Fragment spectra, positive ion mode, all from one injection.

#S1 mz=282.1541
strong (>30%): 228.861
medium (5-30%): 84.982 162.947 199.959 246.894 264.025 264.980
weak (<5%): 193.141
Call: Ion formula C11H24NO7+; adduct and structure open. This scan alone may not settle the call. Much of the strong signal is not assigned to this ion. It comes off at 26.4 min. CE 35.

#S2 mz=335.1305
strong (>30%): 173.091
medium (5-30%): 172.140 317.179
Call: Ion formula probably C18H23O4S+. Much of the strong signal is not assigned to this ion. It comes off at 26.5 min. CE 35.

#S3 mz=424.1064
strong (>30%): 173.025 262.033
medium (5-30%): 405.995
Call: Candidate ion formulas, none certain: C19H22NO8S+ 0.79. It comes off at 26.6 min. CE 35.

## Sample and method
Listed for the study as a whole: Petroselinum crispum, blank sample
Acquired on: LTQ-FT (Thermo Fisher Scientific)
Sample: tissue: shoot; treatment: greenhouse grown, 34S labeled; cultivar: Paramount; organism: Petroselinum crispum
Title: LC-MS analysis of parsley
Accession: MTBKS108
